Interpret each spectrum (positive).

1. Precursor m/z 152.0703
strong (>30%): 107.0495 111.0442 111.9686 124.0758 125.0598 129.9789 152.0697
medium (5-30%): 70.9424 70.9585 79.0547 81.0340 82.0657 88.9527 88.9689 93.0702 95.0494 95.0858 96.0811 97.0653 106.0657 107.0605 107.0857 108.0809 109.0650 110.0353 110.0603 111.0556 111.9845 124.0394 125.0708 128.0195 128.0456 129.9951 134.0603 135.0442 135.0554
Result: Best ion formula, uncertain: C8H10NO2+. Estimated probability 0.90. The spectrum may be mixed. Retention time: 0.6 min. CE 30.
Peak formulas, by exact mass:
  79.0547 C6H7+ loss of C2H3NO2
  81.0340 C5H5O+ loss of C3H5NO
  82.0657 C5H8N+ loss of C3H2O2
  93.0702 C7H9+ loss of CHNO2
  95.0494 C6H7O+ loss of C2H3NO
  96.0811 C6H10N+ loss of C2O2
  97.0653 C6H9O+ loss of C2HNO
  106.0657 C7H8N+ loss of CH2O2
  107.0495 C7H7O+ loss of CH3NO
  108.0809 C7H10N+ loss of CO2
  109.0650 C7H9O+ loss of HNCO
  110.0603 C6H8NO+ loss of C2H2O
  111.0442 C6H7O2+ loss of C2H3N
  124.0394 C6H6NO2+ loss of C2H4
  124.0758 C7H10NO+ loss of CO
  125.0598 C7H9O2+ loss of HCN
  134.0603 C8H8NO+ loss of H2O
  135.0442 C8H7O2+ loss of NH3
  152.0697 C8H10NO2+ precursor

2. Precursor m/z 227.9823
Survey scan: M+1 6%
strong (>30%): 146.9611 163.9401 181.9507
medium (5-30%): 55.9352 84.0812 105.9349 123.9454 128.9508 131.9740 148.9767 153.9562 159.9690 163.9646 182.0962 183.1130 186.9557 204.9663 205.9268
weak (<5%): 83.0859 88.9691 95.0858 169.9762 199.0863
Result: Likely inorganic or metal-containing ion. Estimated probability 0.80. Retention time: 0.6 min. CE 30.

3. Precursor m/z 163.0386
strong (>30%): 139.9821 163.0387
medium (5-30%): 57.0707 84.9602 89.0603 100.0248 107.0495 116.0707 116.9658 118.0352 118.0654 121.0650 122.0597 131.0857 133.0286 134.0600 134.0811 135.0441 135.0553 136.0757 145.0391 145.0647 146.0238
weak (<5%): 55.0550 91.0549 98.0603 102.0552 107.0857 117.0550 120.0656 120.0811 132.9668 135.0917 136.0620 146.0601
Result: Ion formula C9H7O3+; adduct and structure open. This ion alone may not settle the call. The spectrum may be mixed. Retention time: 0.6 min. CE 30.

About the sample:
Source: Mus musculus
Instrument: Thermo Q Exactive Orbitrap
Material: kidney
Strain: C57BL/6
Method: positive mode
Treatment: unilateral ischemia-reperfusion (UIR)
Time: day 21 after surgery
This injection: surgery: UIR
Dataset: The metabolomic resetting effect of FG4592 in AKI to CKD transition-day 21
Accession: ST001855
